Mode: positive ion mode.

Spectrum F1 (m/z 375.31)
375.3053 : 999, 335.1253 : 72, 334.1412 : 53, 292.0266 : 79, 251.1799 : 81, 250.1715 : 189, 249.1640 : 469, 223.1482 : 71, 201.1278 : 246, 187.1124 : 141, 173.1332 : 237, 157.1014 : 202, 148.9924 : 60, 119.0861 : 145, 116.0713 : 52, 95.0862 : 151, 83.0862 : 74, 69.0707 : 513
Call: Small ions: 157.1014 C12H13+, 119.0861 C9H11+, 116.0713 C5H10NO2+, 95.0862 C7H11+, 83.0862 C6H11+, 69.0707 C5H9+. Formula: undetermined. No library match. Elutes at 62.6 min.

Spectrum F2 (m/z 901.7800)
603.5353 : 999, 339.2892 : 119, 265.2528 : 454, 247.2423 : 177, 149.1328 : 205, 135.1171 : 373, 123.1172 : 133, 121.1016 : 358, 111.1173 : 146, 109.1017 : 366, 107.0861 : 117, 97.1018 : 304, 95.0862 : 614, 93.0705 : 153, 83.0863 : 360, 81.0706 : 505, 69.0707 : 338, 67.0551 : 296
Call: Small ions: 149.1328 C11H17+, 123.1172 C9H15+, 121.1016 C9H13+, 111.1173 C8H15+, 109.1017 C8H13+, 107.0861 C8H11+, 97.1018 C7H13+, 95.0862 C7H11+, 93.0705 C7H9+, 83.0863 C6H11+, 81.0706 C6H9+, 69.0707 C5H9+, 67.0551 C5H7+. Formula: undetermined. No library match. Elutes at 62.6 min.

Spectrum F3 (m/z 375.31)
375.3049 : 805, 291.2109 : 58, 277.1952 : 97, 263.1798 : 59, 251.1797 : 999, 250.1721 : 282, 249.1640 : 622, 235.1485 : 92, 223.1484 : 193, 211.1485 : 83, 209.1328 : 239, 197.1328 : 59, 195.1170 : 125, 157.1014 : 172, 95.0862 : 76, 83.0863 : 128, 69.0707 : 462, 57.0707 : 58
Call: Small ions: 157.1014 C12H13+, 95.0862 C7H11+, 83.0863 C6H11+, 69.0707 C5H9+, 57.0707 C4H9+. Formula: undetermined. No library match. Elutes at 63.4 min.

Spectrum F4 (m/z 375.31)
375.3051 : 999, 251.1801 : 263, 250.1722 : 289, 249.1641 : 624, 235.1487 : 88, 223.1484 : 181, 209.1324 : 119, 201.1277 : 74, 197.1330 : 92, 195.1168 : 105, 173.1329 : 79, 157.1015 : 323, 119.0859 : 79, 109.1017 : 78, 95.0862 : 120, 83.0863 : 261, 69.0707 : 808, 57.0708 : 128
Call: Small ions: 157.1015 C12H13+, 119.0859 C9H11+, 109.1017 C8H13+, 95.0862 C7H11+, 83.0863 C6H11+, 69.0707 C5H9+, 57.0708 C4H9+. Formula: undetermined. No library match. Elutes at 61.0 min.

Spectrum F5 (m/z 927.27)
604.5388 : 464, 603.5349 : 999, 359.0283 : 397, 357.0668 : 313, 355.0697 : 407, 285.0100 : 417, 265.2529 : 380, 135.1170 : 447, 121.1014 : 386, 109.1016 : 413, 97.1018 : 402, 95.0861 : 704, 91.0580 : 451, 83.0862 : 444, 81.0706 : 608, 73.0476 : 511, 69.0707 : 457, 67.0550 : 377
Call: Small ions: 121.1014 C9H13+, 109.1016 C8H13+, 97.1018 C7H13+, 95.0861 C7H11+, 83.0862 C6H11+, 81.0706 C6H9+, 69.0707 C5H9+, 67.0550 C5H7+. Formula: undetermined. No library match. Elutes at 62.9 min.

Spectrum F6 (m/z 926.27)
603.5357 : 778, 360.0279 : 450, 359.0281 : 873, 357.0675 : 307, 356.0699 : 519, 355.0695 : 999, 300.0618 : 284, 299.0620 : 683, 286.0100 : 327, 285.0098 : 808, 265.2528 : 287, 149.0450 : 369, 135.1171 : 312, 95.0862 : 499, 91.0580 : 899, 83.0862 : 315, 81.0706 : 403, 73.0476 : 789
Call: Small ions: 95.0862 C7H11+, 83.0862 C6H11+, 81.0706 C6H9+. Formula: undetermined. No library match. Elutes at 62.8 min.

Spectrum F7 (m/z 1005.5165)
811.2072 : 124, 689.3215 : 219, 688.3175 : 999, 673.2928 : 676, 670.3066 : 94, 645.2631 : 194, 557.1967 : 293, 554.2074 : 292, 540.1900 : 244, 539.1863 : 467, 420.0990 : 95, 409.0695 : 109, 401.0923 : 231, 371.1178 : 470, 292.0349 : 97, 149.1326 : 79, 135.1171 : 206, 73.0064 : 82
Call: Small ions: 149.1326 C11H17+. Formula: undetermined. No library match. Elutes at 63.2 min.

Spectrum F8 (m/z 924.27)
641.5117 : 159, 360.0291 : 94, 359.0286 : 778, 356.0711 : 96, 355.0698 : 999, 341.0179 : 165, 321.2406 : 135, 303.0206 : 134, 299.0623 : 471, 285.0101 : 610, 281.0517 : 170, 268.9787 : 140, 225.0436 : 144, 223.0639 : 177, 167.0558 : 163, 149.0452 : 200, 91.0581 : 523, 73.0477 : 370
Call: Small ions: 149.0452 C5H9O5+. Formula: undetermined. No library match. Elutes at 62.5 min.

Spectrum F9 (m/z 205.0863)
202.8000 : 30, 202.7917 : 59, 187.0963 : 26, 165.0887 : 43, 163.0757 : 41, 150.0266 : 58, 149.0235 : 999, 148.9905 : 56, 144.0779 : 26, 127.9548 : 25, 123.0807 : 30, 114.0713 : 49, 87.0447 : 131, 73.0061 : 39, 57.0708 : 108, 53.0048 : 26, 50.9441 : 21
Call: Small ions: 87.0447 C4H7O2+, 57.0708 C4H9+. Formula: undetermined. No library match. Elutes at 61.3 min.

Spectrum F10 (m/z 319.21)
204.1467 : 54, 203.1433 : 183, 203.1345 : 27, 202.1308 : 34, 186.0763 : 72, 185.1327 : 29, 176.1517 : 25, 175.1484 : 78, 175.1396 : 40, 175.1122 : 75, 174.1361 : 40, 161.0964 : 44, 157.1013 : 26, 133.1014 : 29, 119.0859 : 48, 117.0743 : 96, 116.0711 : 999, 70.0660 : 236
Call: Small ions: 116.0711 C5H10NO2+, 70.0660 C4H8N+. Formula: undetermined. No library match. Elutes at 60.4 min.

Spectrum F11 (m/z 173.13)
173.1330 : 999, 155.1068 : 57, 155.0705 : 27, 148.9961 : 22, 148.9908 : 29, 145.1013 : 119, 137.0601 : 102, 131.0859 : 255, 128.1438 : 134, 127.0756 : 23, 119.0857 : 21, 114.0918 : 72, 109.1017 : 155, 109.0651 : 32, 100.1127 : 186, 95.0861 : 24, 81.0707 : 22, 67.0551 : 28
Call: Small ions: 114.0918 C6H12NO+, 109.1017 C8H13+, 100.1127 C6H14N+, 95.0861 C7H11+, 81.0707 C6H9+, 67.0551 C5H7+. Formula: undetermined. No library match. Elutes at 63.2 min.

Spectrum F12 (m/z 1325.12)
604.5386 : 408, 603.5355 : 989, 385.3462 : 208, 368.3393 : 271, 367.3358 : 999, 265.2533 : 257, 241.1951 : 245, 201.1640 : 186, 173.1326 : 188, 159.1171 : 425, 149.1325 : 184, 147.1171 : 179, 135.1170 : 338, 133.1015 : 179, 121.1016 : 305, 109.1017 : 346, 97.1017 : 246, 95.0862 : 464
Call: Small ions: 159.1171 C12H15+, 149.1325 C11H17+, 147.1171 C11H15+, 133.1015 C10H13+, 121.1016 C9H13+, 109.1017 C8H13+, 97.1017 C7H13+, 95.0862 C7H11+. Formula: undetermined. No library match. Elutes at 63.5 min.

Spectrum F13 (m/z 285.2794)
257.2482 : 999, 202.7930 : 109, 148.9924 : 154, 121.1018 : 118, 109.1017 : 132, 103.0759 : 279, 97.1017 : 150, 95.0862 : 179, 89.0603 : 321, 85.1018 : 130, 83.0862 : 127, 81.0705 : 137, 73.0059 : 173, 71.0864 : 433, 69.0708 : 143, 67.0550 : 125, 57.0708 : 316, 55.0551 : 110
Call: Small ions: 103.0759 C5H11O2+, 97.1017 C7H13+, 89.0603 C4H9O2+, 85.1018 C6H13+, 83.0862 C6H11+, 81.0705 C6H9+, 71.0864 C5H11+, 69.0708 C5H9+, 67.0550 C5H7+, 57.0708 C4H9+, 55.0551 C4H7+. Formula: undetermined. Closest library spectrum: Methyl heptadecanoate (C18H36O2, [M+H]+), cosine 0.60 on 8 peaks; too weak to name it. Elutes at 60.8 min.

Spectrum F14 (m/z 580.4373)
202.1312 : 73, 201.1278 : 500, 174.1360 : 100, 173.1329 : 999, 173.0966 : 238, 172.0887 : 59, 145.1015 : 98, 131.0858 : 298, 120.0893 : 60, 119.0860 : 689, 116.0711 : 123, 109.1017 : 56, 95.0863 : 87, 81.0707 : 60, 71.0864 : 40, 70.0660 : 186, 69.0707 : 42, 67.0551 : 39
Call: Small ions: 145.1015 C11H13+, 131.0858 C10H11+, 119.0860 C9H11+, 116.0711 C5H10NO2+, 109.1017 C8H13+, 95.0863 C7H11+, 81.0707 C6H9+, 70.0660 C4H8N+. Formula: undetermined. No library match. Elutes at 60.5 min.

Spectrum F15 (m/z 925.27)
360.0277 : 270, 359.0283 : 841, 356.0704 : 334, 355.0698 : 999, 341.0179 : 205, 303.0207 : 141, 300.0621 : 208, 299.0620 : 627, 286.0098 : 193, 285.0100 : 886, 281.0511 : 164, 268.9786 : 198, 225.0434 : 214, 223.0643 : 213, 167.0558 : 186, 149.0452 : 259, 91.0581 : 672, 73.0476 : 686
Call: Small ions: 149.0452 C5H9O5+. Formula: undetermined. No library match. Elutes at 62.5 min.

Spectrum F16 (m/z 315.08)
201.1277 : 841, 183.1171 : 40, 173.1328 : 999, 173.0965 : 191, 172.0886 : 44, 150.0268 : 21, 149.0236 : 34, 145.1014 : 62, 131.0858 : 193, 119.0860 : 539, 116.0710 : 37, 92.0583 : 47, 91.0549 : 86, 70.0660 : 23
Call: Small ions: 145.1014 C11H13+, 131.0858 C10H11+, 119.0860 C9H11+, 91.0549 C7H7+. Formula: undetermined. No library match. Elutes at 63.2 min.

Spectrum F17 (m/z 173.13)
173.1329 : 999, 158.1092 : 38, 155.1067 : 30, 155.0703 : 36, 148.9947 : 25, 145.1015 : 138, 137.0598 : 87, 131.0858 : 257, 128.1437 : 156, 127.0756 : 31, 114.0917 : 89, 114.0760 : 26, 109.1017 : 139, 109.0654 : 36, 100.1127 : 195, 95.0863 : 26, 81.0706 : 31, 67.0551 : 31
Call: Small ions: 114.0917 C6H12NO+, 109.1017 C8H13+, 100.1127 C6H14N+, 95.0863 C7H11+, 81.0706 C6H9+, 67.0551 C5H7+. Formula: undetermined. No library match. Elutes at 62.4 min.

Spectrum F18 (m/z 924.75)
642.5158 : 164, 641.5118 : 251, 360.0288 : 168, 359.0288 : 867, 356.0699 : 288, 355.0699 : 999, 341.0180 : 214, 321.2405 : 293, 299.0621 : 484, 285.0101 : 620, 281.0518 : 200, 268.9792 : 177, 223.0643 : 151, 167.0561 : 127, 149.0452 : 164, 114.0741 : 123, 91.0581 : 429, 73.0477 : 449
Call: Small ions: 149.0452 C5H9O5+. Formula: undetermined. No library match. Elutes at 63.2 min.

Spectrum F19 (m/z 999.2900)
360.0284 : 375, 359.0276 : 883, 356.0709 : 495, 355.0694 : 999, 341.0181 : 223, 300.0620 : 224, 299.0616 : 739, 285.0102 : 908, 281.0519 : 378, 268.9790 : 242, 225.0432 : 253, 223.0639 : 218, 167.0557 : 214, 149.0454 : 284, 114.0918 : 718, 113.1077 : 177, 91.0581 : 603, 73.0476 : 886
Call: Small ions: 114.0918 C6H12NO+, 113.1077 C6H13N2+. Formula: undetermined. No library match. Elutes at 63.4 min.

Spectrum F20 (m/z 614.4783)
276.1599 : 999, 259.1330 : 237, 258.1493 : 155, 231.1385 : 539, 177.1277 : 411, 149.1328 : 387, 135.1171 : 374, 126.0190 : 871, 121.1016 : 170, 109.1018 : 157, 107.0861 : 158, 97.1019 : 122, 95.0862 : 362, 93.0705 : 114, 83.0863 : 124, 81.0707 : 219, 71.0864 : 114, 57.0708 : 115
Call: Small ions: 149.1328 C11H17+, 126.0190 C5H4NO3+, 121.1016 C9H13+, 109.1018 C8H13+, 107.0861 C8H11+, 97.1019 C7H13+, 95.0862 C7H11+, 93.0705 C7H9+, 83.0863 C6H11+, 81.0707 C6H9+, 71.0864 C5H11+, 57.0708 C4H9+. Formula: undetermined. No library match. Elutes at 63.2 min.

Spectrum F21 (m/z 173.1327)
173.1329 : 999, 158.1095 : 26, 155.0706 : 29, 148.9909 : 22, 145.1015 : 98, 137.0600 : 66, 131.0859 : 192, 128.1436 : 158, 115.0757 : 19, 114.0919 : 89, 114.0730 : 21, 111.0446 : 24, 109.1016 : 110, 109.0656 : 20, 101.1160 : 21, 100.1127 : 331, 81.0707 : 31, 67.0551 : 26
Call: Small ions: 145.1015 C11H13+, 131.0859 C10H11+, 81.0707 C6H9+, 67.0551 C5H7+. Formula: undetermined. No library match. Elutes at 60.4 min.

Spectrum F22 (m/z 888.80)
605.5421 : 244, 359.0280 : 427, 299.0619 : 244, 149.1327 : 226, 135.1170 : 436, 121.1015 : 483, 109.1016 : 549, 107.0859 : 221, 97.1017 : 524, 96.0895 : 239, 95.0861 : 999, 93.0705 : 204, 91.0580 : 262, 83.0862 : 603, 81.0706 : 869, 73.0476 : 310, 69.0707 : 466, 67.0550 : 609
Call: Small ions: 149.1327 C11H17+, 121.1015 C9H13+, 109.1016 C8H13+, 107.0859 C8H11+, 97.1017 C7H13+, 95.0861 C7H11+, 93.0705 C7H9+, 83.0862 C6H11+, 81.0706 C6H9+, 69.0707 C5H9+, 67.0550 C5H7+. Formula: undetermined. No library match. Elutes at 62.7 min.

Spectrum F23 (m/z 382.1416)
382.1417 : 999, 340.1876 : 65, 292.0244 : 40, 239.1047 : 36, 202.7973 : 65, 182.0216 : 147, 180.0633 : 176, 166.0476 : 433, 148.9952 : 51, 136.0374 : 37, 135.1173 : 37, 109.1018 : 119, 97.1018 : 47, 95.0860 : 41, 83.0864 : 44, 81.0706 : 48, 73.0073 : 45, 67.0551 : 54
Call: Small ions: 109.1018 C8H13+, 97.1018 C7H13+, 95.0860 C7H11+, 83.0864 C6H11+, 81.0706 C6H9+, 67.0551 C5H7+. Formula: undetermined. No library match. Elutes at 62.6 min.

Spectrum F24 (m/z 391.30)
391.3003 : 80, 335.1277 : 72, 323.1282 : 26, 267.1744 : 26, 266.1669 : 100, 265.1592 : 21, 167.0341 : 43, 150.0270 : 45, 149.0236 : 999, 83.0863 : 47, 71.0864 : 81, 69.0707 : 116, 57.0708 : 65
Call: Small ions: 71.0864 C5H11+, 69.0707 C5H9+, 57.0708 C4H9+. Formula: undetermined. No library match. Elutes at 61.3 min.

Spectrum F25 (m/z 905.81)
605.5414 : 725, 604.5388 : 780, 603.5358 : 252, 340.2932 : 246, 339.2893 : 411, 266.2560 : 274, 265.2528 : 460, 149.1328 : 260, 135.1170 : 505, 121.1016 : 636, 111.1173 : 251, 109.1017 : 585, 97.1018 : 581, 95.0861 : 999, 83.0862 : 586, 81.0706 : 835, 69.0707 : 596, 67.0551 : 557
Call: Small ions: 149.1328 C11H17+, 121.1016 C9H13+, 111.1173 C8H15+, 109.1017 C8H13+, 97.1018 C7H13+, 95.0861 C7H11+, 83.0862 C6H11+, 81.0706 C6H9+, 69.0707 C5H9+, 67.0551 C5H7+. Formula: undetermined. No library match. Elutes at 63.1 min.

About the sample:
Sample origin: Aspergillus aculeatus
Mass spectrometer: Q Exactive
Data set: FAC-MS A terreus
MassIVE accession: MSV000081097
